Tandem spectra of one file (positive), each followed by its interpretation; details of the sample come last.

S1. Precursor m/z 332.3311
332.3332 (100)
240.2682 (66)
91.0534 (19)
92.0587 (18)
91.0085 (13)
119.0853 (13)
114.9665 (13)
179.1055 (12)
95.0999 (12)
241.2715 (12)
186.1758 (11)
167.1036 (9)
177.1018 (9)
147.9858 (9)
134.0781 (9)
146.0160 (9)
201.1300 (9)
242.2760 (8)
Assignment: Tentatively Benzyl-dimethyl-tetradecylammonium, CCCCCCCCCCCCCC[N+](C)(C)Cc1ccccc1 or a related isomer (C23H42N, [M]+). It comes off at 350 s.

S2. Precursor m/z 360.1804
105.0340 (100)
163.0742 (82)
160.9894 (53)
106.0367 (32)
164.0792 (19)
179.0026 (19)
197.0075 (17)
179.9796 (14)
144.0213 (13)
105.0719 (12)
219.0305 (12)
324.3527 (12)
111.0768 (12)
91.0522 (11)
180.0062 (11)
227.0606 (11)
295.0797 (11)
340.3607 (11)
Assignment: The ion is C20H26NO5+. Much of the strong signal is not assigned to this ion. It comes off at 355 s.

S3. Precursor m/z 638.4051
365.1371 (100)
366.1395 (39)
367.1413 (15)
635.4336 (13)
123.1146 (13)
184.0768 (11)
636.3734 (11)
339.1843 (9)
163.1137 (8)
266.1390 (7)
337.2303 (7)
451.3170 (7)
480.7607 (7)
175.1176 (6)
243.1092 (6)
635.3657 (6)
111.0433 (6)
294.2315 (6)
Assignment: Ion formula probably C38H56NO7+. Estimated probability 0.60. It comes off at 356 s.
Peaks: m/z 111.0433 C6H7O2+; m/z 184.0768 C12H10NO+; m/z 266.1390 C14H20NO4+; m/z 365.1371 C22H21O5+

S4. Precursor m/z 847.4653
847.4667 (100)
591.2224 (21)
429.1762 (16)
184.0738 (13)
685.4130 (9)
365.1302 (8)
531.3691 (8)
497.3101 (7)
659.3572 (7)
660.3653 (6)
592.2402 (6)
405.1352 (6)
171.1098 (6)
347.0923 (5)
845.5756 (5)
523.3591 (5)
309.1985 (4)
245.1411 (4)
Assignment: Losses from the precursor: C6H10O5 to 685.4130, C12H20O10 to 523.3591. It comes off at 357 s.

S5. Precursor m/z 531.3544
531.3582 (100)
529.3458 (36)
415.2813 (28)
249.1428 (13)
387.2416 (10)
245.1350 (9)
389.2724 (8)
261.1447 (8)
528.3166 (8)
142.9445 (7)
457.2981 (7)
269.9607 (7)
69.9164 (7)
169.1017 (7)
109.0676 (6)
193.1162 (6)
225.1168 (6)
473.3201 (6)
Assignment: By mass alone: 169.1017 C13H13+. It comes off at 360 s.

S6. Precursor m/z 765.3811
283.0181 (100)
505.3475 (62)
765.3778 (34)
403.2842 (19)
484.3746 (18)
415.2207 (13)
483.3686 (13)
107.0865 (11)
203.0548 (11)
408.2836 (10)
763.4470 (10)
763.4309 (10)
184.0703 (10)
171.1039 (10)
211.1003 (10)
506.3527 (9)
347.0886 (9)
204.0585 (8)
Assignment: A weak lead: PI 25:1;O2, C34H63O15P, [M+Na]+. Estimated probability 0.62. It comes off at 361 s.
Peaks: m/z 107.0865 C8H11+; m/z 203.0548 C8H11O6+; m/z 283.0181 C6H13NaO9P+; m/z 483.3686 C28H51O6+; m/z 505.3475 C28H50NaO6+; m/z 765.3778 C34H63NaO15P+ (precursor)

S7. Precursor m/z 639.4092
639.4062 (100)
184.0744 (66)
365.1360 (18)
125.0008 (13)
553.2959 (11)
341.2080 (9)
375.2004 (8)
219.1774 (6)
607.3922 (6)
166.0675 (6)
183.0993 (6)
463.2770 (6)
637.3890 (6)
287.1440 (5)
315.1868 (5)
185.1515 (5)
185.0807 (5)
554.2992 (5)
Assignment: Not annotated. It comes off at 364 s.

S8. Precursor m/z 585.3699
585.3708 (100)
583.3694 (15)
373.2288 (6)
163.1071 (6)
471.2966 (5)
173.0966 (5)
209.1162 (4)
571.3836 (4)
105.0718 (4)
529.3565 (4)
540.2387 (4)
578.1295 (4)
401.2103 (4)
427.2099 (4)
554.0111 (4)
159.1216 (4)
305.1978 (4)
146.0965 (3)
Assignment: By mass alone: 163.1071 C6H15N2O3+, 146.0965 C10H12N+. It comes off at 366 s.

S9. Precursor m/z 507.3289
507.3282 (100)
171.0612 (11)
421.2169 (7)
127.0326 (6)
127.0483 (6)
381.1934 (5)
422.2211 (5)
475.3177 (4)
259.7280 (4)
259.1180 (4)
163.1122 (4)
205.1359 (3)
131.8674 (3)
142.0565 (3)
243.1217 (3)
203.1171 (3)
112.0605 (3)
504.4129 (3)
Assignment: The ion is C29H47O7+. A better scan would help confirm this. It comes off at 367 s.

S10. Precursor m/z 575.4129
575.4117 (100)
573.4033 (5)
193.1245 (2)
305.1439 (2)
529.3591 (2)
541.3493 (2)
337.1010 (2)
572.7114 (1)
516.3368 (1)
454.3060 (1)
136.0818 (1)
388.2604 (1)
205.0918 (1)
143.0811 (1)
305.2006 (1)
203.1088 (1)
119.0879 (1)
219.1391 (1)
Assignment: Losses from the precursor: C3H9N to 516.3368. By mass alone: 143.0811 C6H11N2O2+. It comes off at 375 s.

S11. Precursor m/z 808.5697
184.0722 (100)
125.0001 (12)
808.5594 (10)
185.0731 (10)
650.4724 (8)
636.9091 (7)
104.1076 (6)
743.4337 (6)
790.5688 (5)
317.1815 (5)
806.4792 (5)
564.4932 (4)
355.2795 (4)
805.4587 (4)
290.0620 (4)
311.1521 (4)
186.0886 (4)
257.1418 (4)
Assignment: Ion C42H83NO11P+, likely [M+H]+ of C42H82NO11P; structure open. Class: Glycerophospholipids. Estimated probability 0.87. It comes off at 389 s.
Candidates for C42H82NO11P [M+H]+, with the chance of each: CCCCCCCCCCCCCCCC(=O)OCC(COP(=O)([O-])OCC[N+](C)(C)C)OC(=O)CCCCCCCC1OOC(CCCCCCCC)O1, p=0.48; other, p=0.52
Peaks: m/z 104.1076 C5H14NO+; m/z 125.0001 C2H6O4P+; m/z 184.0722 C5H15NO4P+; m/z 186.0886 C5H17NO4P+; m/z 290.0620 C7H17NO9P+; m/z 650.4724 C34H69NO8P+ loss of C8H14O3

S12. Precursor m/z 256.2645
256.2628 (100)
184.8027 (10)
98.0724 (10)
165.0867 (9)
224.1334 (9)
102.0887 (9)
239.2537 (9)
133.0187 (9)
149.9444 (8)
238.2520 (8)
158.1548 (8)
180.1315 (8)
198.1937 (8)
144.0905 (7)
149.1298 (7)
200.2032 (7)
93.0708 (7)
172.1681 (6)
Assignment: Ion formula probably C16H34NO+. A better scan would help confirm this. It comes off at 404 s.

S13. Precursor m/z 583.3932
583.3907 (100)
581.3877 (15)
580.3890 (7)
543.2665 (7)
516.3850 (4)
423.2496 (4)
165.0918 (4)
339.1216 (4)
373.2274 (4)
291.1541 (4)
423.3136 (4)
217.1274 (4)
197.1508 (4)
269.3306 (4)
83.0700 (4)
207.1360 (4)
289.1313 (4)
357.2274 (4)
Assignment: By mass alone: 165.0918 C10H13O2+. It comes off at 404 s.

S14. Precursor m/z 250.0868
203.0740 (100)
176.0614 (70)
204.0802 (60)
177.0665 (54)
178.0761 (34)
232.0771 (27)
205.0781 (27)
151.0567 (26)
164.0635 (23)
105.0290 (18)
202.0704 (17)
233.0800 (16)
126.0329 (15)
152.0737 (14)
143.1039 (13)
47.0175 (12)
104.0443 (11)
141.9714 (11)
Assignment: The ion is C16H12NO2+. A better scan would help confirm this. It comes off at 411 s.

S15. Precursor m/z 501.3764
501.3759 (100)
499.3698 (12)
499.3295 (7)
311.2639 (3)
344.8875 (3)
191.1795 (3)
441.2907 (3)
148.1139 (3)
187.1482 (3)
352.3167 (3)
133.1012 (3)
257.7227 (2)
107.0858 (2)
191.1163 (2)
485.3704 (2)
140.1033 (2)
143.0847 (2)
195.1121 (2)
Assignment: By mass alone: 143.0847 C11H11+, 133.1012 C10H13+, 107.0858 C8H11+. It comes off at 415 s.

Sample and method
Organism listed for the study: Homo sapiens
Instrument: maXis
Preparation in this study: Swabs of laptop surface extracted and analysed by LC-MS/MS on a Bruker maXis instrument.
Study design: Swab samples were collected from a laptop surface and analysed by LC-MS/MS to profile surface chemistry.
This injection: setting: laptop surface; material: laptop surface swab
Title: laptop v3
